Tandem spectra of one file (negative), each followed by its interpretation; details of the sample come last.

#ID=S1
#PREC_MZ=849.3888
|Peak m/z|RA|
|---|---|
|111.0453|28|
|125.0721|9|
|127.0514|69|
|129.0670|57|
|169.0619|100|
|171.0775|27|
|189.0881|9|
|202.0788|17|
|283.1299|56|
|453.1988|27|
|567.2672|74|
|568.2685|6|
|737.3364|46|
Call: Fragments with one fitting formula: 171.0775 C7H11N2O3-, 169.0619 C7H9N2O3-, 129.0670 C5H9N2O2-, 127.0514 C5H7N2O2-, 125.0721 C6H9N2O-, 111.0453 C6H7O2-.

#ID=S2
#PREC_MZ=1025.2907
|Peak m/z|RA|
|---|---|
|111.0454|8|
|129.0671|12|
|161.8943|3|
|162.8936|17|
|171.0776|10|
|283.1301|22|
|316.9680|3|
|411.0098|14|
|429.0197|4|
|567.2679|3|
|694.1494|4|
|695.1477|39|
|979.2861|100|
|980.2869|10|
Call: Precursor loses CH2O2 to 979.2861. Fragments with one fitting formula: 171.0776 C7H11N2O3-, 129.0671 C5H9N2O2-, 111.0454 C6H7O2-.

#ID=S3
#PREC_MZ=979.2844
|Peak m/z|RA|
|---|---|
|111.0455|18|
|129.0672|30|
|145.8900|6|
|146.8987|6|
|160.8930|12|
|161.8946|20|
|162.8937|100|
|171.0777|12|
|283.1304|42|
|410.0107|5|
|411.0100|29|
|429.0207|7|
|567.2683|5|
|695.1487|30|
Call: Fragments with one fitting formula: 171.0777 C7H11N2O3-, 129.0672 C5H9N2O2-, 111.0455 C6H7O2-.

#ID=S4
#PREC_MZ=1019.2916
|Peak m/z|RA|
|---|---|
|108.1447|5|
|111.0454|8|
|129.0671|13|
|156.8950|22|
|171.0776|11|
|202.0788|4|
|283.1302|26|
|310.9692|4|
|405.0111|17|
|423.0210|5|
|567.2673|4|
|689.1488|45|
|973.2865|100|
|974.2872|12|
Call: Precursor loses CH2O2 to 973.2865. Fragments with one fitting formula: 171.0776 C7H11N2O3-, 129.0671 C5H9N2O2-, 111.0454 C6H7O2-.

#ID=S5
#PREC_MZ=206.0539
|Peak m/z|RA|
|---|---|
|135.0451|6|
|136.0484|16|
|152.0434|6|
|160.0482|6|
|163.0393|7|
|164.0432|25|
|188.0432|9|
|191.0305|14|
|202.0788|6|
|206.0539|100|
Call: The ion is C11H9O4-. The selected precursor is its M+1 isotope peak.

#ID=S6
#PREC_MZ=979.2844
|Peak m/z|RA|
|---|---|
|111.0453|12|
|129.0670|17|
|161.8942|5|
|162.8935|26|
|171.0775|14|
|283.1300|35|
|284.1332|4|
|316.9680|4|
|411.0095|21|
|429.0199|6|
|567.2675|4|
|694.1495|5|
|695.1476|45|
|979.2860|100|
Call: Fragments with one fitting formula: 171.0775 C7H11N2O3-, 129.0670 C5H9N2O2-, 111.0453 C6H7O2-.

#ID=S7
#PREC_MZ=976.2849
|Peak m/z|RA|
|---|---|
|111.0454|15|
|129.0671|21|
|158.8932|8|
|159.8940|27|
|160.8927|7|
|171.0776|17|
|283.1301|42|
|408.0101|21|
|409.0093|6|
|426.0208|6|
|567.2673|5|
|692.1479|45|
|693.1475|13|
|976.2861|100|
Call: Fragments with one fitting formula: 171.0776 C7H11N2O3-, 129.0671 C5H9N2O2-, 111.0454 C6H7O2-.

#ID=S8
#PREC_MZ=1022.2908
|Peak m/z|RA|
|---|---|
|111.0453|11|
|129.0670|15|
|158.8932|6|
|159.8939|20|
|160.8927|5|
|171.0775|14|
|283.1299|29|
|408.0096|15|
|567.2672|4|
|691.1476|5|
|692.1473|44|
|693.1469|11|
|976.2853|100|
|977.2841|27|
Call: Precursor loses CH2O2 to 976.2853. Fragments with one fitting formula: 171.0775 C7H11N2O3-, 129.0670 C5H9N2O2-, 111.0453 C6H7O2-.

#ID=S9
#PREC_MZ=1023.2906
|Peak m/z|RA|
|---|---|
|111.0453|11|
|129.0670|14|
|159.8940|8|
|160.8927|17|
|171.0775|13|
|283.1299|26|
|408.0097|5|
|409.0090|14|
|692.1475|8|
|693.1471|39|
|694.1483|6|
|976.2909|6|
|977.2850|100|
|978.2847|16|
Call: Precursor loses CH2O2 to 977.2850. Fragments with one fitting formula: 171.0775 C7H11N2O3-, 129.0670 C5H9N2O2-, 111.0453 C6H7O2-.

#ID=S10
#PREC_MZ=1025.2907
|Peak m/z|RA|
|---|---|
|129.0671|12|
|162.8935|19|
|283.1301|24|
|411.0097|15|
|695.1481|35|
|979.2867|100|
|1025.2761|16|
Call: Precursor loses CH2O2 to 979.2867. Fragments with one fitting formula: 129.0671 C5H9N2O2-.

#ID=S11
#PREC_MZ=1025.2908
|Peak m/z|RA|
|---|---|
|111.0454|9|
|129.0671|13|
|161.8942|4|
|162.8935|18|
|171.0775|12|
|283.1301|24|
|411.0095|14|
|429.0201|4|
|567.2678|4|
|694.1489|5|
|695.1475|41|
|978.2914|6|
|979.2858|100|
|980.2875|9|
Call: Precursor loses CH2O2 to 979.2858. Fragments with one fitting formula: 171.0775 C7H11N2O3-, 129.0671 C5H9N2O2-, 111.0454 C6H7O2-.

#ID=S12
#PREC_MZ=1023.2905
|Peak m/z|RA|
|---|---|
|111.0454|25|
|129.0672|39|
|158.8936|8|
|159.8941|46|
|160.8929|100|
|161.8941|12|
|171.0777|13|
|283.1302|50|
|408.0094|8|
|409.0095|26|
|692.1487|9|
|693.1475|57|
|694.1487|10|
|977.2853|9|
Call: Fragments with one fitting formula: 171.0777 C7H11N2O3-, 129.0672 C5H9N2O2-, 111.0454 C6H7O2-.

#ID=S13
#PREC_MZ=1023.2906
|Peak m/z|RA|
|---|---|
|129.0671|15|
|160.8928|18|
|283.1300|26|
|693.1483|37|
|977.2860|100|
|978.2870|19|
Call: Precursor loses CH2O2 to 977.2860. Fragments with one fitting formula: 129.0671 C5H9N2O2-.

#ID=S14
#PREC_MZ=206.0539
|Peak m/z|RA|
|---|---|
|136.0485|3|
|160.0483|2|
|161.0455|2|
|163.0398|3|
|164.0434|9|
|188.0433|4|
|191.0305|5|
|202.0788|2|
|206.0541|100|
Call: The ion is C11H9O4-. The selected precursor is its M+1 isotope peak.

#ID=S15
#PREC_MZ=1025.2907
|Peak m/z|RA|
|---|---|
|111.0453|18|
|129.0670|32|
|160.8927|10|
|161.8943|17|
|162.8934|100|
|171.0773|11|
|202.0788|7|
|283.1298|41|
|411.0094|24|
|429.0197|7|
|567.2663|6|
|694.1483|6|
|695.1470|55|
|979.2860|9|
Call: Fragments with one fitting formula: 171.0773 C7H11N2O3-, 129.0670 C5H9N2O2-, 111.0453 C6H7O2-.

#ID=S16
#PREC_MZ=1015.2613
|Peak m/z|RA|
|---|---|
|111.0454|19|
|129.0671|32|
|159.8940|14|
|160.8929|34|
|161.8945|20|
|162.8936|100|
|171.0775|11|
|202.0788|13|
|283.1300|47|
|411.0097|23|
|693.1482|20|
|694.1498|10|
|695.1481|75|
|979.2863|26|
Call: Precursor loses HCl to 979.2863. Fragments with one fitting formula: 171.0775 C7H11N2O3-, 129.0671 C5H9N2O2-, 111.0454 C6H7O2-.

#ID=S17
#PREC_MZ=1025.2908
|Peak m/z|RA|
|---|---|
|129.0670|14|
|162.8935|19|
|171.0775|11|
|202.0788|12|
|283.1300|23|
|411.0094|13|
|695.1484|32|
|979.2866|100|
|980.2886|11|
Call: Precursor loses CH2O2 to 979.2866. Fragments with one fitting formula: 171.0775 C7H11N2O3-, 129.0670 C5H9N2O2-.

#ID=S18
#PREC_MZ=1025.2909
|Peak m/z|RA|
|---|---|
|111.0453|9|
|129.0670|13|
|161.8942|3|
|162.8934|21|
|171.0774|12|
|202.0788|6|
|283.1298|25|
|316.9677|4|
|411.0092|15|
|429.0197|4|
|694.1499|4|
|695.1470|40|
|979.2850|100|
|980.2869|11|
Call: Precursor loses CH2O2 to 979.2850. Fragments with one fitting formula: 171.0774 C7H11N2O3-, 129.0670 C5H9N2O2-, 111.0453 C6H7O2-.

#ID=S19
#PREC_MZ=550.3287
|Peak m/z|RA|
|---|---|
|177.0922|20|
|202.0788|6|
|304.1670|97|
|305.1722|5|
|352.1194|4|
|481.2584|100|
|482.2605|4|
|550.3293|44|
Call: Ranked ion formulas (unconfirmed): C32H44N3O5- (87% of fragment height). If right, neutral C32H45N3O5, [M-H]-. Under C32H44N3O5-: assigned ions: 304.1670 C16H22N3O3-, 177.0922 C11H13O2-.

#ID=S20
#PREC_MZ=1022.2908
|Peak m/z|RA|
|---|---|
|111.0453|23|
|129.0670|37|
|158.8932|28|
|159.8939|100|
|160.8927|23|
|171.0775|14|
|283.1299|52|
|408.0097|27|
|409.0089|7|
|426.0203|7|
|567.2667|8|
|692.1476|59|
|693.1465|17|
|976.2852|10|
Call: Fragments with one fitting formula: 171.0775 C7H11N2O3-, 129.0670 C5H9N2O2-, 111.0453 C6H7O2-.

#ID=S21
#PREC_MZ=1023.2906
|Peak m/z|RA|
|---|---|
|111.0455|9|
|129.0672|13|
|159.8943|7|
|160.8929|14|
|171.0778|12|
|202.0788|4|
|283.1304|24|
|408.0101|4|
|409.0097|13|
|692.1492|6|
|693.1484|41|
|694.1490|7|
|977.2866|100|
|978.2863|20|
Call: Precursor loses CH2O2 to 977.2866. Fragments with one fitting formula: 171.0778 C7H11N2O3-, 129.0672 C5H9N2O2-, 111.0455 C6H7O2-.

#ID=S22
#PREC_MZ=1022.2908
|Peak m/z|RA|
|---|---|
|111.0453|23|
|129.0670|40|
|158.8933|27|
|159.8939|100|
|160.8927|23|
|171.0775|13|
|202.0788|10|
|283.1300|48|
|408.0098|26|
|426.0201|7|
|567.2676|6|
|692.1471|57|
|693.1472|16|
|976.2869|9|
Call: Fragments with one fitting formula: 171.0775 C7H11N2O3-, 129.0670 C5H9N2O2-, 111.0453 C6H7O2-.

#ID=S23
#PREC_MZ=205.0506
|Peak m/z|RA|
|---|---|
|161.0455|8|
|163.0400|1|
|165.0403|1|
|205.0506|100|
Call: Best ion formula, uncertain: C11H9O4-.

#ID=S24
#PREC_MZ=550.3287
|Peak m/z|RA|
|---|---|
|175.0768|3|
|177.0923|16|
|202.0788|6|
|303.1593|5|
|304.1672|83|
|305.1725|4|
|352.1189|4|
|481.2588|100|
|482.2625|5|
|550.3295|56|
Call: Ranked ion formulas (unconfirmed): C32H44N3O5- (88% of fragment height). If right, neutral C32H45N3O5, [M-H]-. Under C32H44N3O5-: fragment formulas: 352.1189 C20H18NO5-, 304.1672 C16H22N3O3-, 177.0923 C11H13O2-.

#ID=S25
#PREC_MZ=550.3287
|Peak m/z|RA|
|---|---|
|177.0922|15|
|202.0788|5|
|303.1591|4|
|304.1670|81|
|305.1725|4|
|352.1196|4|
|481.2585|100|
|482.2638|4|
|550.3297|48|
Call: Ranked ion formulas (unconfirmed): C32H44N3O5- (88% of fragment height). If right, neutral C32H45N3O5, [M-H]-. Under C32H44N3O5-: peaks explained: 304.1670 C16H22N3O3-, 177.0922 C11H13O2-.

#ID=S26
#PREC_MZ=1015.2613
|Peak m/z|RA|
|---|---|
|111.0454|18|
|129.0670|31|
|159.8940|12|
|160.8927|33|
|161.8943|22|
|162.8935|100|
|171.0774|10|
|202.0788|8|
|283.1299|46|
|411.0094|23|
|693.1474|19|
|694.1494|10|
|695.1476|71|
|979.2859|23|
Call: Precursor loses HCl to 979.2859. Fragments with one fitting formula: 171.0774 C7H11N2O3-, 129.0670 C5H9N2O2-, 111.0454 C6H7O2-.

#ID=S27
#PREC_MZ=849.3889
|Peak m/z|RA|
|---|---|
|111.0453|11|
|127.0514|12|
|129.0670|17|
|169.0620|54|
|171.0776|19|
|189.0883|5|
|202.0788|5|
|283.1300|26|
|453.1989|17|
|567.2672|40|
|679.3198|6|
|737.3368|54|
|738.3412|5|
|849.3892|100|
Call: Fragments with one fitting formula: 171.0776 C7H11N2O3-, 169.0620 C7H9N2O3-, 129.0670 C5H9N2O2-, 127.0514 C5H7N2O2-, 111.0453 C6H7O2-.

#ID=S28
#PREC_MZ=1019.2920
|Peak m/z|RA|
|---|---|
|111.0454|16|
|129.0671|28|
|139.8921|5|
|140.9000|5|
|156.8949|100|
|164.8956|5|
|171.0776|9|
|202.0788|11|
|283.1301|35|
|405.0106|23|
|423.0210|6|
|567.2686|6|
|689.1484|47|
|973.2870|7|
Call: Fragments with one fitting formula: 171.0776 C7H11N2O3-, 129.0671 C5H9N2O2-, 111.0454 C6H7O2-.

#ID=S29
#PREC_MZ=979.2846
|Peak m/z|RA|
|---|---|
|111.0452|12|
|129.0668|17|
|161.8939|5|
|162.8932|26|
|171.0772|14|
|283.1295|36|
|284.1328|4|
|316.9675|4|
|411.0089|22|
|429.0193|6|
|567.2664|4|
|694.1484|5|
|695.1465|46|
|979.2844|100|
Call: Fragments with one fitting formula: 171.0772 C7H11N2O3-, 129.0668 C5H9N2O2-, 111.0452 C6H7O2-.
